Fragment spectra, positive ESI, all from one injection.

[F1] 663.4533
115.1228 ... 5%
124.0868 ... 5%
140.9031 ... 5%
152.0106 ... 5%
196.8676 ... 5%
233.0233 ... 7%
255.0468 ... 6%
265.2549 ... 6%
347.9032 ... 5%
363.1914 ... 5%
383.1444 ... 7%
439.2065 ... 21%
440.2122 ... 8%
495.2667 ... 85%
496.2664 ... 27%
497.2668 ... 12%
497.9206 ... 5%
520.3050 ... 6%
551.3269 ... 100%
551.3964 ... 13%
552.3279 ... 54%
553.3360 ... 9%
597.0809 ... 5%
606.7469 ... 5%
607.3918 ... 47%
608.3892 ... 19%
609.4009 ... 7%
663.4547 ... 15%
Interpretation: [M+H]+ of C42H63O4P, probably Tris(2,4-di-tert-butylphenyl)phosphate, CC(C)(C)c1ccc(OP(=O)(Oc2ccc(C(C)(C)C)cc2C(C)(C)C)Oc2ccc(C(C)(C)C)cc2C(C)(C)C)c(C(C)(C)C)c1. Class: Organic phosphoric acids and derivatives. (p = 0.80). Retention 667 s.
Peaks: 663.4547: C42H64O4P+ precursor | 607.3918: C38H56O4P+ | 551.3269: C34H48O4P+ | 495.2667: C30H40O4P+ | 439.2065: C26H32O4P+
Ranked candidates for C42H63O4P [M+H]+: Tris(2,4-di-tert-butylphenyl)phosphate, CC(C)(C)c1ccc(OP(=O)(Oc2ccc(C(C)(C)C)cc2C(C)(C)C)Oc2ccc(C(C)(C)C)cc2C(C)(C)C)c(C(C)(C)C)c1 (0.80) | not listed (0.20)

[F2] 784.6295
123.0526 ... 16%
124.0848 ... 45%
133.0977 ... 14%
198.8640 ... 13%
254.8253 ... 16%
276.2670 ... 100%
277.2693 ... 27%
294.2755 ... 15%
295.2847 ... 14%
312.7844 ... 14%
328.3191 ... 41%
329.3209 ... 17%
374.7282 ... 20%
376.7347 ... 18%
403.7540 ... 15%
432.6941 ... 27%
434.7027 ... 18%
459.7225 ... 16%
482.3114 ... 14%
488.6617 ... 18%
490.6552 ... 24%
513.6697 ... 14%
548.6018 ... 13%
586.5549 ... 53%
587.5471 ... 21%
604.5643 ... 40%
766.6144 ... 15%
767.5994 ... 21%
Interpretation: Best ion formula, uncertain: C45H86NO9+. Some main peaks are unassigned, so the spectrum may be mixed. Retention 680 s.

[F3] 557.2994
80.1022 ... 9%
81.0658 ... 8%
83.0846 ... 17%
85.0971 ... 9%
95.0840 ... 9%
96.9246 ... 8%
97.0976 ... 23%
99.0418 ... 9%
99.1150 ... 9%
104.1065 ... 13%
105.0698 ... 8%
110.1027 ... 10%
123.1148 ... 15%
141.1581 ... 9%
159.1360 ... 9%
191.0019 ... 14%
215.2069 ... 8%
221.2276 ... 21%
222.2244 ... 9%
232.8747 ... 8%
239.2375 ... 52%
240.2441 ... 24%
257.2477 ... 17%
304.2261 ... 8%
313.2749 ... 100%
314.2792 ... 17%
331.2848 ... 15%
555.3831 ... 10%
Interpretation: Tentatively the lipid SQMG 16:0 (C25H48O11S, [M+H]+). (p = 0.69). Retention 397 s.
Peaks: 331.2848: C19H39O4+ | 313.2749: C19H37O3+ | 257.2477: C16H33O2+ | 239.2375: C16H31O+ | 221.2276: C16H29+ | 105.0698: C8H9+ | 83.0846: C6H11+

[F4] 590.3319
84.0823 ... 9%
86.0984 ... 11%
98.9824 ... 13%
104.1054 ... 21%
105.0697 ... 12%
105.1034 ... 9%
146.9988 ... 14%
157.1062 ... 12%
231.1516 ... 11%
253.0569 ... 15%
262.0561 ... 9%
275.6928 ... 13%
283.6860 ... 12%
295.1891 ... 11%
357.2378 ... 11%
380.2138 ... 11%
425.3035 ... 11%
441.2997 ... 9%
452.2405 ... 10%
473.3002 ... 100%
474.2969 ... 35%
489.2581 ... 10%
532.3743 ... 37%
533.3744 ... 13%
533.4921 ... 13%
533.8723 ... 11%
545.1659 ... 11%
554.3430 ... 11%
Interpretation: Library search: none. No confident formula. Low-mass fragments fit 105.1034 C4H13N2O+, 105.0697 C8H9+. Retention 441 s.

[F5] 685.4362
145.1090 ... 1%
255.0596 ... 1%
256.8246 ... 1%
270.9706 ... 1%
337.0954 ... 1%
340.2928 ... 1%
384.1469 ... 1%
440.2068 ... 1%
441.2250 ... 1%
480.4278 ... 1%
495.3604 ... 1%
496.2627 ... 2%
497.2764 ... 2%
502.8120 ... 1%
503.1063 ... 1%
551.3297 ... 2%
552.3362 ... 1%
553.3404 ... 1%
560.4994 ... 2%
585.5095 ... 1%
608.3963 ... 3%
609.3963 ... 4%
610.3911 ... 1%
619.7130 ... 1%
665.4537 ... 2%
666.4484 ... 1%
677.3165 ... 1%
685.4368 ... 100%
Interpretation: Best ion formula, uncertain: C42H63NaO4P+. This ion alone may not settle the call. Retention 666 s.

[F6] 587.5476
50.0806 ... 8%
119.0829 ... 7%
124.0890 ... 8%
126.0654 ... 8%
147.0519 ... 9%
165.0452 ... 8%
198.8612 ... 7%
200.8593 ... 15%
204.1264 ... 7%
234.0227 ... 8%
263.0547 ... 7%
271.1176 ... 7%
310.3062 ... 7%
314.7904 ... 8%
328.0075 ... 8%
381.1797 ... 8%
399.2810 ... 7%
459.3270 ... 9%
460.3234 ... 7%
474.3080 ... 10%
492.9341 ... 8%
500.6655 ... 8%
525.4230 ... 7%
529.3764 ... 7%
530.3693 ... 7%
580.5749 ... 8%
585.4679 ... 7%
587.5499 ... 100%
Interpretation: The ion is C36H72N2NaO2+. This ion alone may not settle the call. Retention 631 s.

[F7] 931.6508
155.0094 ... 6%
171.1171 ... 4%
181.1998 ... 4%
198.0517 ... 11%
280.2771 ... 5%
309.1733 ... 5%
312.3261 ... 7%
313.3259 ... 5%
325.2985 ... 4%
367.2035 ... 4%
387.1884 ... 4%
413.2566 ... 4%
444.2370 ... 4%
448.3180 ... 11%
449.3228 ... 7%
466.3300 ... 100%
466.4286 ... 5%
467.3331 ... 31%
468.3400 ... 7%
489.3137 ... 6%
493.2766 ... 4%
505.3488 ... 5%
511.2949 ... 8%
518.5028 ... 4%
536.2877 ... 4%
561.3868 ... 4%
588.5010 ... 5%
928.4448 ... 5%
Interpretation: Tentatively the lipid LPE O-18:1 (C23H48NO6P, [2M+H]+). This ion alone may not settle the call. (p = 0.58). Retention 421 s.
Peaks: 312.3261: C20H42NO+ | 198.0517: C5H13NO5P+

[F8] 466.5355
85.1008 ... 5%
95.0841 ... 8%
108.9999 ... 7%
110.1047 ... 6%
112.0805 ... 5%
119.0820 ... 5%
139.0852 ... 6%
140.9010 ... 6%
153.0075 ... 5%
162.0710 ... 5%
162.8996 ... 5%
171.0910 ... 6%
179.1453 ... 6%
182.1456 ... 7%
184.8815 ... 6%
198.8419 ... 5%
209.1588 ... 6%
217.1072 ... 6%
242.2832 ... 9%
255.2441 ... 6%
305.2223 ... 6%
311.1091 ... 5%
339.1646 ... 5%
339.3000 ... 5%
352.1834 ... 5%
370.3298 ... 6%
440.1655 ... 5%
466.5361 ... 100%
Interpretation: Best ion formula, uncertain: C32H68N+. Retention 561 s.

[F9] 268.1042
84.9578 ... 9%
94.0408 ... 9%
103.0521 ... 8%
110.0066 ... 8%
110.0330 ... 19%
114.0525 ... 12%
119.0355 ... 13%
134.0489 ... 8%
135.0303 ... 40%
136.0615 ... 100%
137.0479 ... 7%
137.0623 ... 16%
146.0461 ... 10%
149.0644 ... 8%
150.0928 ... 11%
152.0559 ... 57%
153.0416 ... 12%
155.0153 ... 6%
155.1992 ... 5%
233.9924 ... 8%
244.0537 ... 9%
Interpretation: Ion C10H14N5O4+, likely [M+H]+ of C10H13N5O4; structure open. Class: Purine nucleosides. (p = 0.89). Retention 22 s.
Peaks: 153.0416: C5H5N4O2+ | 152.0559: C5H6N5O+ | 136.0615: C5H6N5+ | 135.0303: C5H3N4O+ | 119.0355: C5H3N4+ | 94.0408: C4H4N3+

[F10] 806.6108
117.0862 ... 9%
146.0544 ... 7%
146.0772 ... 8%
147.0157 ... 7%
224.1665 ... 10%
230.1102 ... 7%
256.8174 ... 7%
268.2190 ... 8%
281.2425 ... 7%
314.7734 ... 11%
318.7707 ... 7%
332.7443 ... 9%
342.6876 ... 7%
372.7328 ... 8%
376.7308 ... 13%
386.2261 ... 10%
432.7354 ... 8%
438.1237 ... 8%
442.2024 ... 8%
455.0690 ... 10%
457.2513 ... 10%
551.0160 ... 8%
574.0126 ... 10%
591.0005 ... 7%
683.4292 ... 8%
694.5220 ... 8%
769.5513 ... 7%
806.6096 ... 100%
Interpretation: Best ion formula, uncertain: C45H85NNaO9+. This ion alone may not settle the call. Retention 679 s.

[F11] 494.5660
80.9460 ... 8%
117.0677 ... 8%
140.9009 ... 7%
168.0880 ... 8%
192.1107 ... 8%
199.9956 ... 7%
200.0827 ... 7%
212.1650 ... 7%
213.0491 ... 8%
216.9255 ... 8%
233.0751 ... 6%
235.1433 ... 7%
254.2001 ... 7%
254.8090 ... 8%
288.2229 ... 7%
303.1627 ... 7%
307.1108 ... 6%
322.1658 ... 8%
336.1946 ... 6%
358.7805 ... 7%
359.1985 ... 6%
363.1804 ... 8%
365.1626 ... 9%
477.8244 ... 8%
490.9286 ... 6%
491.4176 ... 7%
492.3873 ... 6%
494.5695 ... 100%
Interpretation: Best ion formula, uncertain: C34H72N+. A better scan would help confirm this. Retention 609 s.

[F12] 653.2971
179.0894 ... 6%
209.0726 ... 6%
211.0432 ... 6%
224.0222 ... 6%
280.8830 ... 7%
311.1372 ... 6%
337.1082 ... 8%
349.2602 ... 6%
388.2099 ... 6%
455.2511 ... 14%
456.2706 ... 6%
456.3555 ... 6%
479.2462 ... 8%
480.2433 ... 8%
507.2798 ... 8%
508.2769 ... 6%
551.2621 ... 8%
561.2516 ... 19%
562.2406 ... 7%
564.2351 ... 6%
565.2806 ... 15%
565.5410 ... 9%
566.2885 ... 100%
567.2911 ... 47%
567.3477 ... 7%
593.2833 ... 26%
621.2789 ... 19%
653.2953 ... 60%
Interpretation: Ion C37H41N4O7+, likely [M+H]+ of C37H40N4O7; structure open. Class: Tetrapyrroles and derivatives. (p = 0.89). Retention 526 s.
Peaks: 653.2953: C37H41N4O7+ precursor | 565.2806: C34H37N4O4+ | 564.2351: C35H34NO6+ | 561.2516: C34H33N4O4+ | 480.2433: C34H30N3+ | 209.0726: C13H9N2O+
Ranked candidates for C37H40N4O7 [M+H]+: C=Cc1c(C)c2cc3nc(c4c5nc(cc6[nH]c(cc1[nH]2)c(C)c6CC)C(C)=C5C(=O)OC4(OC)C(=O)OC)C(CCC(=O)OC)C3C (0.15) | C=Cc1c(C)c2cc3nc(c(C(=O)C(=O)OC)c4nc(cc5[nH]c(cc1[nH]2)c(C)c5CC)C(C)=C4C(=O)OC)C(CCC(=O)OC)C3C (in silico) (0.05) | not listed (0.80)

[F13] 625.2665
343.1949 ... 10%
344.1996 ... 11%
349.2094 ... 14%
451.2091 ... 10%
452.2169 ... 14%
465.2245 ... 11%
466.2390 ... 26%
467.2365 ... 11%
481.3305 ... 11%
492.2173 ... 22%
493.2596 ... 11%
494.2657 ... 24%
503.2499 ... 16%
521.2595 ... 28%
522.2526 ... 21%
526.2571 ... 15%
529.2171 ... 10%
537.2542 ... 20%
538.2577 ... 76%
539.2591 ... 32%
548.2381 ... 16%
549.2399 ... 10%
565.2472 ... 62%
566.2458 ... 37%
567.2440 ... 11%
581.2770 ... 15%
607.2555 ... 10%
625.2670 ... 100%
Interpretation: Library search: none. Ranked ion formulas (unconfirmed): C35H37N4O7+ (score 0.12, explains 96%). Losses from the precursor: H2O to 607.2555, CO2 to 581.2770, C2H4O2 to 565.2472. Retention 469 s.

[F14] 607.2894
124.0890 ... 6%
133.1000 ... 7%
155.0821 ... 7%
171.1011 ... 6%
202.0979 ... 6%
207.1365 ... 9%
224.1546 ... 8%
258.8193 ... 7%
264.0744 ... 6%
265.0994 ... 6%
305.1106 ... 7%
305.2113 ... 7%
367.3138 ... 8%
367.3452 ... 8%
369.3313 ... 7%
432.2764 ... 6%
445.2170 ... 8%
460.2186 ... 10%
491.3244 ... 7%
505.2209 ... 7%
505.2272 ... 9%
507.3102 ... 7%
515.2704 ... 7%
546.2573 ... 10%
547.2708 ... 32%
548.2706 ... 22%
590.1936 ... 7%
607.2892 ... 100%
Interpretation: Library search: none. No confident formula. Losses from the precursor: C2H4O2 to 547.2708. Retention 530 s.

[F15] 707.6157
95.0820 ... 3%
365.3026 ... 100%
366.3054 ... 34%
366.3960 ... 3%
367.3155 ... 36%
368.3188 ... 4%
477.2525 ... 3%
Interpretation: Best ion formula, uncertain: C42H84NaO6+. (p = 0.89). Retention 529 s.
Peaks: 367.3155: C21H44NaO3+

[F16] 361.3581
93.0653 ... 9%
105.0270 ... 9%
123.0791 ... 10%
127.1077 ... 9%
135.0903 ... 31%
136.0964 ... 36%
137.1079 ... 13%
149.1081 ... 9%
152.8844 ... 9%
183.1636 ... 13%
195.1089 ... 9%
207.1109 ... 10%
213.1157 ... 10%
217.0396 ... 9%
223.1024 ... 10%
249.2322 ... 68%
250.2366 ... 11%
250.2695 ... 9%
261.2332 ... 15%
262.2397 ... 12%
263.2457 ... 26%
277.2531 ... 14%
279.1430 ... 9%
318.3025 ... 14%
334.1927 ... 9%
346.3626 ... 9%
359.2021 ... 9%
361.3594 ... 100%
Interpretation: Best ion formula, uncertain: C24H45N2+. Retention 627 s.

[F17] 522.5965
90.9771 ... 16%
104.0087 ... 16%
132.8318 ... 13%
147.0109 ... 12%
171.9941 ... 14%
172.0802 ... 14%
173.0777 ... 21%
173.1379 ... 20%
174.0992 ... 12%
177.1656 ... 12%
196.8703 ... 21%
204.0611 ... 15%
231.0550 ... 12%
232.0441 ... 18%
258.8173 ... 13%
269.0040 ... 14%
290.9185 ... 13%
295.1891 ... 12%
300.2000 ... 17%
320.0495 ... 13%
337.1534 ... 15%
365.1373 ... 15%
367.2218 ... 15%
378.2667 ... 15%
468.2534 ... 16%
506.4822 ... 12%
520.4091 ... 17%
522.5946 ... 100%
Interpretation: Best ion formula, uncertain: C36H76N+. Some main peaks are unassigned, so the spectrum may be mixed. Retention 644 s.

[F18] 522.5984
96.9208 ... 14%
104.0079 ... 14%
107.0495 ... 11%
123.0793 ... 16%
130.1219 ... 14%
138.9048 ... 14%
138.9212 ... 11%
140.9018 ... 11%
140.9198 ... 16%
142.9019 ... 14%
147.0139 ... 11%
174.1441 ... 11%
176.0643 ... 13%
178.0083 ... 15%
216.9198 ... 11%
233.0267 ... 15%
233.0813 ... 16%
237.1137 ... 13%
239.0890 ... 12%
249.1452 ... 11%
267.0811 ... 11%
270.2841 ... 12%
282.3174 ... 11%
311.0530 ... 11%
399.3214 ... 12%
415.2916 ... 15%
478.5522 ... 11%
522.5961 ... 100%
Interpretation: Best ion formula, uncertain: C36H76N+. A better scan would help confirm this. Some main peaks are unassigned, so the spectrum may be mixed. Retention 677 s.

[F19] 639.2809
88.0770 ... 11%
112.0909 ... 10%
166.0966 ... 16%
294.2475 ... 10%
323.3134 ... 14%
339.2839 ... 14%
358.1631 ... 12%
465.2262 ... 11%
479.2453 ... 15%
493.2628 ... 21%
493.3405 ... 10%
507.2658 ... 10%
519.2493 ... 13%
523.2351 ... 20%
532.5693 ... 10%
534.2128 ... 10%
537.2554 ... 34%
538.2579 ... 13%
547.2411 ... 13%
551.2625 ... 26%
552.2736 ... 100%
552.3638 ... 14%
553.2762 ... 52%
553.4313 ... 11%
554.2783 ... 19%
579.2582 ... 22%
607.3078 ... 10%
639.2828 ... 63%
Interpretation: Best ion formula, uncertain: C36H39N4O7+. Class: Tetrapyrroles and derivatives. (p = 0.58). Retention 485 s.
Peaks: 639.2828: C36H39N4O7+ precursor | 579.2582: C34H35N4O5+ | 547.2411: C31H35N2O7+ | 523.2351: C31H31N4O4+ | 507.2658: C33H35N2O3+ | 166.0966: C8H12N3O+ | 88.0770: C4H10NO+

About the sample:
Organism or sample type: Porites
Acquired on: maXis
Study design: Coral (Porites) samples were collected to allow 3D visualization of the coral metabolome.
Material: coral tissue
Study: 3D Coral Metabolomics
